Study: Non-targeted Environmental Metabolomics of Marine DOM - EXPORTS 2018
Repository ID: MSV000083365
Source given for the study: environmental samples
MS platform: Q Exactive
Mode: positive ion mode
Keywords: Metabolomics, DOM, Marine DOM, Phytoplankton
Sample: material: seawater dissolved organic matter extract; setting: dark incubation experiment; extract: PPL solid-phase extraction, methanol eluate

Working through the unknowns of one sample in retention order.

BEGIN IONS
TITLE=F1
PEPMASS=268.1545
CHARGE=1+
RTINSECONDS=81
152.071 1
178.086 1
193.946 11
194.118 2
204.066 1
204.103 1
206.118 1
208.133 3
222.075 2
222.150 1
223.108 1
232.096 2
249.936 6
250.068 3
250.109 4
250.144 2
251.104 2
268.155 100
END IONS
Best ion formula, uncertain: C14H22NO4+. This scan alone may not settle the call.

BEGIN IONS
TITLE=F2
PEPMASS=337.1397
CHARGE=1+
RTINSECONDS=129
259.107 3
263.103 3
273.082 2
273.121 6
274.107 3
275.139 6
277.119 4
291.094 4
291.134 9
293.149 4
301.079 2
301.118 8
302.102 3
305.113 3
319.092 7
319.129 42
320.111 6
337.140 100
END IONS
Likely formula C16H20N2O6 ([M+H]+, ion C16H21N2O6+). Estimated probability 0.76.
Peak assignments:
  263.103 C13H15N2O4+ (loss of C3H6O2)
  273.121 C12H19NO6+•
  274.107 C15H16NO4+ (loss of CH5NO2)
  275.139 C15H19N2O3+ (loss of CH2O3)
  277.119 C14H17N2O4+ (loss of C2H4O2)
  291.134 C15H19N2O4+ (loss of CH2O2)
  302.102 C16H16NO5+ (loss of H2O + NH3)
  305.113 C15H17N2O5+ (loss of CH4O)
  319.129 C16H19N2O5+ (loss of H2O)
  337.140 C16H21N2O6+ (precursor)

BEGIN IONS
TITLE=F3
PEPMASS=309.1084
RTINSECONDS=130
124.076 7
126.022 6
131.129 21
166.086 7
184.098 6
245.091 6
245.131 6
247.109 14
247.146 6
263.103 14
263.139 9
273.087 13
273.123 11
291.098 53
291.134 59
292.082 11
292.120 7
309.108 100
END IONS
Likely formula C14H16N2O6 ([M+H]+, ion C14H17N2O6+). Estimated probability 0.84.
Peak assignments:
  124.076 C7H10NO+
  166.086 C9H12NO2+
  184.098 C9H14NO3+
  245.091 C10H15NO6+•
  247.109 C13H15N2O3+ (loss of CH2O3)
  263.103 C13H15N2O4+ (loss of CH2O2)
  273.087 C14H13N2O4+ (loss of 2 H2O)
  291.098 C14H15N2O5+ (loss of H2O)
  292.082 C14H14NO6+ (loss of NH3)
  309.108 C14H17N2O6+ (precursor)
Chance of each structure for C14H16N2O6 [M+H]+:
  Indicaxanthin, O=C([O-])C1=CC(=CC=[N+]2CCCC2C(=O)O)CC(C(=O)O)N1: 10%
  not listed: 90%

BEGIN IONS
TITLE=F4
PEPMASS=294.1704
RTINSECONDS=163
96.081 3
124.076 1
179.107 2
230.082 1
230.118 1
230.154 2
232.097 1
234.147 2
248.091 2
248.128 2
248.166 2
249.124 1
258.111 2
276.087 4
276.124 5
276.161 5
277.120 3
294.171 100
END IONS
Ion formula C16H24NO4+; adduct and structure open. Estimated probability 0.95.
Peak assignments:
  96.081 C6H10N+
  124.076 C7H10NO+
  179.107 C11H15O2+
  230.118 C14H16NO2+ (loss of C2H8O2)
  230.154 C15H20NO+ (loss of CH2O2 + H2O)
  232.097 C13H14NO3+ (loss of C3H10O)
  248.128 C14H18NO3+ (loss of C2H6O)
  276.161 C16H22NO3+ (loss of H2O)
  294.171 C16H24NO4+ (precursor)

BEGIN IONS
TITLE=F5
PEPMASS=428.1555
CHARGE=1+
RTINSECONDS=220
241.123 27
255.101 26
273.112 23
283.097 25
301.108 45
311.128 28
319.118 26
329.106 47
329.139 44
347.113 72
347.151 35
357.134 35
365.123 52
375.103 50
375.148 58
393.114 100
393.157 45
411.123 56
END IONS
Likely formula C19H22O10 ([M+NH4]+, ion C19H26NO10+). Estimated probability 0.88.
Peak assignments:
  241.123 C16H17O2+
  255.101 C16H15O3+
  273.112 C16H17O4+
  283.097 C17H15O4+
  301.108 C17H17O5+
  319.118 C17H19O6+
  347.113 C18H19O7+ (loss of CH7NO3)
  365.123 C18H21O8+ (loss of CH5NO2)

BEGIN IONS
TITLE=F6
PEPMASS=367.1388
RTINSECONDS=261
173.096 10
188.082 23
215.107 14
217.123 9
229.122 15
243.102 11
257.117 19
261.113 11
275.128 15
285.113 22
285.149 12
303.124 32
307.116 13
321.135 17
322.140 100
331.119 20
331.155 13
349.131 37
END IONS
Losses from the precursor: CH2O2 + H2O to 303.124.

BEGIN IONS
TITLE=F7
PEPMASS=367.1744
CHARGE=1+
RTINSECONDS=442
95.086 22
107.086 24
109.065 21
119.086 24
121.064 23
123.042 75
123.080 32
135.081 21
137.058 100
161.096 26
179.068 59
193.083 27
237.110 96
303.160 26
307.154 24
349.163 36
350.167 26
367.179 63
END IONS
Losses from the precursor: H2O to 349.163, C2H4O2 to 307.154. Low-mass fragments fit 135.081 C9H11O+, 119.086 C9H11+, 109.065 C7H9O+, 107.086 C8H11+, 95.086 C7H11+.

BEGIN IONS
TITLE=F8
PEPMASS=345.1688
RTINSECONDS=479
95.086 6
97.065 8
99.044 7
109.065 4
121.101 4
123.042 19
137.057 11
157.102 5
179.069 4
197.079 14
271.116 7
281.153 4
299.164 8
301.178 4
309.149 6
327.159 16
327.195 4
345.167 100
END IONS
Losses from the precursor: H2O to 327.159, 2 H2O to 309.149, CO2 to 301.178, CH2O2 to 299.164. Low-mass fragments fit 157.102 C12H13+, 121.101 C9H13+, 109.065 C7H9O+, 99.044 C5H7O2+, 97.065 C6H9O+, 95.086 C7H11+.

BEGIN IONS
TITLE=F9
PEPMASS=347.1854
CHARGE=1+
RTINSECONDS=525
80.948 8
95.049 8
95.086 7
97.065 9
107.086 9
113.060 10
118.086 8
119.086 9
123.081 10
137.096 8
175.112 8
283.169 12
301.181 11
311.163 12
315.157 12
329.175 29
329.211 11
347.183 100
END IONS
Losses from the precursor: H2O to 329.175, CH2O2 to 301.181, CH2O2 + H2O to 283.169. Low-mass fragments fit 137.096 C9H13O+, 119.086 C9H11+, 118.086 C5H12NO2+, 113.060 C6H9O2+, 107.086 C8H11+, 97.065 C6H9O+, 95.086 C7H11+, 95.049 C6H7O+.

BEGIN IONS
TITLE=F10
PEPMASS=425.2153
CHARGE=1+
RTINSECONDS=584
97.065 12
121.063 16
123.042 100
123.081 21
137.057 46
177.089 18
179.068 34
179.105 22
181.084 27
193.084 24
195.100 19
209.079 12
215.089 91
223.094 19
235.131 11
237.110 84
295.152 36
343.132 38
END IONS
Likely formula C20H34O8 ([M+Na]+, ion C20H34NaO8+). Estimated probability 0.88.
Peak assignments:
  97.065 C6H9O+
  121.063 C6H10NaO+
  123.042 C5H8NaO2+
  137.057 C6H10NaO2+
  177.089 C9H14NaO2+
  179.068 C8H12NaO3+
  179.105 C9H16NaO2+
  181.084 C8H14NaO3+
  193.084 C9H14NaO3+
  195.100 C9H16NaO3+
  209.079 C9H14NaO4+
  215.089 C8H16NaO5+
  223.094 C10H16NaO4+
  235.131 C12H20NaO3+
  237.110 C11H18NaO4+
  295.152 C14H24NaO5+

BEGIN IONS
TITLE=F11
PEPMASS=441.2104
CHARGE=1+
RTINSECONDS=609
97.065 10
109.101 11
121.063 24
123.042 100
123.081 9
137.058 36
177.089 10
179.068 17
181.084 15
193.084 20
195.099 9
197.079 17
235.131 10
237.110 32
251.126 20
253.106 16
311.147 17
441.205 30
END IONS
Likely formula C20H34O9 ([M+Na]+, ion C20H34NaO9+). Estimated probability 0.86.
Peak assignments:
  97.065 C6H9O+
  109.101 C8H13+
  121.063 C6H10NaO+
  123.042 C5H8NaO2+
  137.058 C6H10NaO2+
  177.089 C9H14NaO2+
  179.068 C8H12NaO3+
  181.084 C8H14NaO3+
  193.084 C9H14NaO3+
  195.099 C9H16NaO3+
  197.079 C8H14NaO4+
  235.131 C12H20NaO3+
  237.110 C11H18NaO4+
  251.126 C12H20NaO4+
  253.106 C11H18NaO5+
  311.147 C14H24NaO6+
  441.205 C20H34NaO9+ (precursor)

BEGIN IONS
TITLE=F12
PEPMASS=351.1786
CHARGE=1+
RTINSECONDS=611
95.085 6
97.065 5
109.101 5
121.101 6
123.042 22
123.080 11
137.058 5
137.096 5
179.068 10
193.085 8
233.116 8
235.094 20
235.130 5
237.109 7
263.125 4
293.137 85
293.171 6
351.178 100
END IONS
Likely formula C17H28O6 ([M+Na]+, ion C17H28NaO6+). Estimated probability 0.84.
Peak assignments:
  95.085 C7H11+
  97.065 C6H9O+
  109.101 C8H13+
  121.101 C9H13+
  123.042 C5H8NaO2+
  137.058 C6H10NaO2+
  137.096 C9H13O+
  179.068 C8H12NaO3+
  193.085 C9H14NaO3+
  233.116 C12H18NaO3+
  235.094 C11H16NaO4+
  235.130 C12H20NaO3+
  237.109 C11H18NaO4+
  263.125 C13H20NaO4+ (loss of C4H8O2)
  293.137 C14H22NaO5+ (loss of C3H6O)
  351.178 C17H28NaO6+ (precursor)

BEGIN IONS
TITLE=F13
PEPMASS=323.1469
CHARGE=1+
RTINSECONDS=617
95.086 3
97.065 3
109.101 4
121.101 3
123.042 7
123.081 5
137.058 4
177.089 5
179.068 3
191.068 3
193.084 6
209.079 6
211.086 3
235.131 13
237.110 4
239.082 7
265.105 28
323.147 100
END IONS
Likely formula C15H24O6 ([M+Na]+, ion C15H24NaO6+). Estimated probability 0.85.
Peak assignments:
  95.086 C7H11+
  97.065 C6H9O+
  109.101 C8H13+
  121.101 C9H13+
  123.042 C5H8NaO2+
  137.058 C6H10NaO2+
  177.089 C9H14NaO2+
  179.068 C8H12NaO3+
  191.068 C9H12NaO3+
  193.084 C9H14NaO3+
  209.079 C9H14NaO4+
  235.131 C12H20NaO3+ (loss of C3H4O3)
  237.110 C11H18NaO4+ (loss of C4H6O2)
  265.105 C12H18NaO5+ (loss of C3H6O)
  323.147 C15H24NaO6+ (precursor)

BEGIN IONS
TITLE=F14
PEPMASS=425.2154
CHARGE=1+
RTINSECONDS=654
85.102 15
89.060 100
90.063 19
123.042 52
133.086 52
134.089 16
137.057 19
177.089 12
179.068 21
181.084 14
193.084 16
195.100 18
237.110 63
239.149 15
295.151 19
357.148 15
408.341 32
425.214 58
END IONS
Likely formula C20H34O8 ([M+Na]+, ion C20H34NaO8+). Estimated probability 0.88.
Peak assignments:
  85.102 C6H13+
  89.060 C4H9O2+
  123.042 C5H8NaO2+
  133.086 C6H13O3+
  137.057 C6H10NaO2+
  177.089 C9H14NaO2+
  179.068 C8H12NaO3+
  181.084 C8H14NaO3+
  193.084 C9H14NaO3+
  195.100 C9H16NaO3+
  237.110 C11H18NaO4+
  239.149 C10H23O6+
  295.151 C14H24NaO5+
  425.214 C20H34NaO8+ (precursor)

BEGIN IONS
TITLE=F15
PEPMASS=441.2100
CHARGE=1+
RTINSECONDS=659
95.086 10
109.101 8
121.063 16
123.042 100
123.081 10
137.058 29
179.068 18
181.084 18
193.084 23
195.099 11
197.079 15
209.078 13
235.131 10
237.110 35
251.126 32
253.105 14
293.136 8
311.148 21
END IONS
Likely formula C20H34O9 ([M+Na]+, ion C20H34NaO9+). Estimated probability 0.86.
Peak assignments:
  95.086 C7H11+
  109.101 C8H13+
  121.063 C6H10NaO+
  123.042 C5H8NaO2+
  137.058 C6H10NaO2+
  179.068 C8H12NaO3+
  181.084 C8H14NaO3+
  193.084 C9H14NaO3+
  195.099 C9H16NaO3+
  197.079 C8H14NaO4+
  209.078 C9H14NaO4+
  235.131 C12H20NaO3+
  237.110 C11H18NaO4+
  251.126 C12H20NaO4+
  253.105 C11H18NaO5+
  293.136 C14H22NaO5+
  311.148 C14H24NaO6+
